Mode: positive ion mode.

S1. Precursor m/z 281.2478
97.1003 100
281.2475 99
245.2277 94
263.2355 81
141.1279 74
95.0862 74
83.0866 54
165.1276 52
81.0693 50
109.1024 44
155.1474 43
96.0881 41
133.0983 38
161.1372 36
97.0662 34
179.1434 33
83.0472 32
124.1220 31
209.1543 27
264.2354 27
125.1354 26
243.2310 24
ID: The ion is C18H33O2+. It comes off at 11.1 min.

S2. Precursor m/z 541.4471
505.4262 100 C32H57O4+
281.2492 70
299.2605 66
506.4286 42
523.4347 41 C32H59O5+
97.1011 21 C7H13+
263.2372 21 C18H31O+
282.2558 21
524.4385 20
121.1018 17 C9H13+
111.1164 16 C8H15+
264.2422 16
300.2615 15
81.0697 15 C6H9+
141.1257 15
95.0854 15 C7H11+
245.2229 14
469.4031 14 C32H53O2+
521.4206 13
161.1315 13 C12H17+
225.1881 12
189.1639 12 C14H21+
ID: C32H61O6+; most likely C32H60O6 as [M+H]+. No structure assigned. It comes off at 11.1 min.

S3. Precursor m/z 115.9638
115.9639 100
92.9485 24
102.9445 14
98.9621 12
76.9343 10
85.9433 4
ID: Reads as inorganic or metal-containing ion. It comes off at 11.1 min.

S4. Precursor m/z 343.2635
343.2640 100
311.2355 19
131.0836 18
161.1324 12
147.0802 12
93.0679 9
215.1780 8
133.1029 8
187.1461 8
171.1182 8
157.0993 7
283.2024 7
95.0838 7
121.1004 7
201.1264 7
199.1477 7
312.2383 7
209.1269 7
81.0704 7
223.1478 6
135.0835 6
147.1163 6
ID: The ion is C23H35O2+. It comes off at 11.1 min.

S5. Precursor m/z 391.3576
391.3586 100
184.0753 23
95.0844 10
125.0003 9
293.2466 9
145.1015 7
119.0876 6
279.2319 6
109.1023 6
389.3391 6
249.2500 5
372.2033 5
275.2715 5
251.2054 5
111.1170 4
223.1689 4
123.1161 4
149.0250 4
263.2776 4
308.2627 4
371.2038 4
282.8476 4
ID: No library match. No formula scored well. Low-mass fragments fit 145.1015 C11H13+, 111.1170 C8H15+. It comes off at 11.1 min.

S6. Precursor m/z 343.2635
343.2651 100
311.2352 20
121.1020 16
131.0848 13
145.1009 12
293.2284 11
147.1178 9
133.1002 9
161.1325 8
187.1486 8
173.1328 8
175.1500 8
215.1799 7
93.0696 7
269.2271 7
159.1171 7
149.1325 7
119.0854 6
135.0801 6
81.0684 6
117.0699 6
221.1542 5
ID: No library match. No formula scored well. Low-mass fragments fit 173.1328 C13H17+, 161.1325 C12H17+, 159.1171 C12H15+, 149.1325 C11H17+, 145.1009 C11H13+, 135.0801 C9H11O+, 119.0854 C9H11+, 117.0699 C9H9+, 93.0696 C7H9+. It comes off at 11.1 min.

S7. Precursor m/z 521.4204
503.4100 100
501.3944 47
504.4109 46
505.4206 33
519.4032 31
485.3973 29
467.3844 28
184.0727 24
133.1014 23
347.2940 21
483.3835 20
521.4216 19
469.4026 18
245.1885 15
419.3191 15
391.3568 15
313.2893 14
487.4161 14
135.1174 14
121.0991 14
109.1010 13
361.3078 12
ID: The ion is C32H57O5+. This scan alone may not settle the call. It comes off at 11.1 min.

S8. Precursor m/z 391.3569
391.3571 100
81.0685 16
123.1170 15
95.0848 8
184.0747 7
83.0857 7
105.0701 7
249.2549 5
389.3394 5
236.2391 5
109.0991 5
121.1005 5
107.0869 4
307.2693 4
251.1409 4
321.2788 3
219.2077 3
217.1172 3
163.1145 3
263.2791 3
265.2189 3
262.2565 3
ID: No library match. No formula scored well. Low-mass fragments fit 123.1170 C9H15+, 105.0701 C8H9+, 83.0857 C6H11+. It comes off at 11.1 min.

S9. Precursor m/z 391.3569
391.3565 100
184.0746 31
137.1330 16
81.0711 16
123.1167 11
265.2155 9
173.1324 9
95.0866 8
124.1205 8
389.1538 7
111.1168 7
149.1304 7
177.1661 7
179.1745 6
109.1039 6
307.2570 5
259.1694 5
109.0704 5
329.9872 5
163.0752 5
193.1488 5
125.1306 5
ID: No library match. No formula scored well. Low-mass fragments fit 173.1324 C13H17+, 123.1167 C9H15+, 111.1168 C8H15+. It comes off at 11.1 min.

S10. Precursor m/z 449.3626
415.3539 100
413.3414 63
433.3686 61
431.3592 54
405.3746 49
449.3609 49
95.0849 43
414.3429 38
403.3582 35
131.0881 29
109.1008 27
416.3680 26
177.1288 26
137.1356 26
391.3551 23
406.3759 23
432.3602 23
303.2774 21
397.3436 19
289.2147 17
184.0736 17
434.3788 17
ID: Tentative composition C28H49O4+. It comes off at 11.2 min.

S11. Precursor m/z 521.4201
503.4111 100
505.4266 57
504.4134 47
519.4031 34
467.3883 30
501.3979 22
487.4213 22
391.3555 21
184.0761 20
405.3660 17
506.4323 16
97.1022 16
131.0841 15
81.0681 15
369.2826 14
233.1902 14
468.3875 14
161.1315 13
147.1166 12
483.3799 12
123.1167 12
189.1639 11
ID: The ion is C32H57O5+. This scan alone may not settle the call. It comes off at 11.2 min.

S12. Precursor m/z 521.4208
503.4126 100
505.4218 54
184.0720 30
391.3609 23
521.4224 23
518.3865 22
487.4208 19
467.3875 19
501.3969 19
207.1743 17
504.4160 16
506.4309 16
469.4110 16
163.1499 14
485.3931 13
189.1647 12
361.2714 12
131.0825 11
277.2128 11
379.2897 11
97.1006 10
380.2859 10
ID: The ion is C32H57O5+. This scan alone may not settle the call. It comes off at 11.2 min.

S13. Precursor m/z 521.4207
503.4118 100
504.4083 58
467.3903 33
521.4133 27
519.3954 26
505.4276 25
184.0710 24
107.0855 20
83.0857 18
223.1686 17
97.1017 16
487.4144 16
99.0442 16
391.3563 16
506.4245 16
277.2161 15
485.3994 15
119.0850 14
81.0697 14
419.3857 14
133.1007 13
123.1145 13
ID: The ion is C32H57O5+. This scan alone may not settle the call. It comes off at 11.2 min.

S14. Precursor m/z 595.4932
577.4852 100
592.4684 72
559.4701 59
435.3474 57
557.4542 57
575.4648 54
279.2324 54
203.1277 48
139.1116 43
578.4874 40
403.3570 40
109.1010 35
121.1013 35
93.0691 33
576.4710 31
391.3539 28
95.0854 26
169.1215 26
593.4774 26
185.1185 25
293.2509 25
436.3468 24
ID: Tentative composition C36H67O6+. It comes off at 11.2 min.

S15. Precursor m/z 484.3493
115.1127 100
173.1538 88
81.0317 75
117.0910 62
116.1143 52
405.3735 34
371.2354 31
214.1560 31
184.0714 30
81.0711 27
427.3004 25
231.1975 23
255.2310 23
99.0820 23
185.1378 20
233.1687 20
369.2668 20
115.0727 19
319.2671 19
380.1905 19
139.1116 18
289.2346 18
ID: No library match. No formula scored well. Low-mass fragments fit 173.1538 C10H21O2+, 139.1116 C9H15O+, 117.0910 C6H13O2+. It comes off at 11.3 min.

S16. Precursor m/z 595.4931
577.4845 100
559.4706 55 C36H63O4+
578.4848 54
203.1290 50
391.3571 50 C26H47O2+
139.1118 47 C9H15O+
575.4709 46
435.3464 43 C27H47O4+
95.0850 38 C7H11+
279.2307 36 C18H31O2+
592.4651 35
81.0700 35 C6H9+
403.3575 34 C27H47O2+
560.4766 33
557.4542 31
375.3645 28
169.1222 26 C10H17O2+
121.1013 24 C9H13+
83.0852 23 C6H11+
405.3729 22 C27H49O2+
97.1012 22 C7H13+
293.2500 21
ID: The ion is C36H67O6+. It comes off at 11.3 min.

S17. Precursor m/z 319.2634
319.2635 100 C21H35O2+ precursor
287.2361 30 C20H31O+
119.0852 24 C9H11+
95.0848 20 C7H11+
121.1009 19 C9H13+
135.1168 18 C10H15+
175.1477 18 C13H19+
93.0702 16 C7H9+
81.0709 16
137.1336 14
177.1630 13 C13H21+
269.2262 12 C20H29+
133.1006 11 C10H13+
109.1002 11 C8H13+
135.0798 11 C9H11O+
105.0693 10 C8H9+
189.1301 10
161.1330 10 C12H17+
245.2269 10 C18H29+
175.1094 9
117.0674 9
149.0958 9 C10H13O+
ID: A weak lead: FA 20:4 methyl ester, C21H34O2, [M+H]+. It comes off at 11.3 min.

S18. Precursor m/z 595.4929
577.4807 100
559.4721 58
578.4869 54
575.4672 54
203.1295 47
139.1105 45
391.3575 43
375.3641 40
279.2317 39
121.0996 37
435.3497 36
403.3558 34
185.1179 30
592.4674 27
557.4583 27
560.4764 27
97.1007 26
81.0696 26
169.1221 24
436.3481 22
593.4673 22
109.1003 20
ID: Tentative composition C36H67O6+. It comes off at 11.3 min.

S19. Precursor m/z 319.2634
319.2631 100 C21H35O2+ precursor
287.2373 37 C20H31O+
121.1007 14 C9H13+
269.2267 14 C20H29+
245.2279 11
235.1682 10 C15H23O2+
135.1162 9 C10H15+
161.0943 9
161.1319 9 C12H17+
177.1635 8 C13H21+
105.0688 8 C8H9+
95.0857 8 C7H11+
203.1801 8 C15H23+
175.1484 8 C13H19+
81.0692 7 C6H9+
147.1187 7
119.0841 7
93.0683 7
133.1000 7
109.1014 7 C8H13+
288.2404 6
149.0948 6
ID: A weak lead: FA 20:4 methyl ester, C21H34O2, [M+H]+. It comes off at 11.3 min.

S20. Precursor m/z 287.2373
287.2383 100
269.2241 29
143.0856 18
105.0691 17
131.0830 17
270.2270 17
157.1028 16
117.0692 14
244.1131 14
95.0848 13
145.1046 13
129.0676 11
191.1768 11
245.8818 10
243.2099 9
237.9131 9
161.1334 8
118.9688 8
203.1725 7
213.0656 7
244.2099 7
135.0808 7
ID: Tentative composition C20H31O+. Possibly formed in the source. It comes off at 11.3 min.

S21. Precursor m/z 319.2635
319.2641 100 C21H35O2+ precursor
287.2381 29
269.2274 15
121.1007 15 C9H13+
135.1164 12 C10H15+
93.0694 11 C7H9+
81.0701 10 C6H9+
133.1007 10 C10H13+
147.1161 10 C11H15+
119.0851 9 C9H11+
161.0961 9 C11H13O+
105.0696 9 C8H9+
95.0851 9 C7H11+
175.1478 9 C13H19+
161.1327 8 C12H17+
203.1775 8
235.1710 8
245.2266 7 C18H29+
131.0859 7 C10H11+
175.1113 7 C12H15O+
107.0869 7
288.2430 6
ID: A weak lead: FA 20:4 methyl ester, C21H34O2, [M+H]+. It comes off at 11.3 min.

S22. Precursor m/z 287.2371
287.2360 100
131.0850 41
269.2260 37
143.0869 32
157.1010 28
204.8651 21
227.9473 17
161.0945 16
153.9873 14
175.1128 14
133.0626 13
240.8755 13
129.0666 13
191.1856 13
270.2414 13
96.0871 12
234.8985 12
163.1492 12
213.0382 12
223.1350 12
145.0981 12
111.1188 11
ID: The ion is C20H31O+. Possibly formed in the source. It comes off at 11.3 min.

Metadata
Sample origin: Homo sapiens
MS platform: maXis 4G
Preparation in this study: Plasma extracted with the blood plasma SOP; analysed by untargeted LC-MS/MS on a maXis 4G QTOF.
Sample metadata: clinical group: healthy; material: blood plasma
Dataset: Nobel twin study blood plasma
Repository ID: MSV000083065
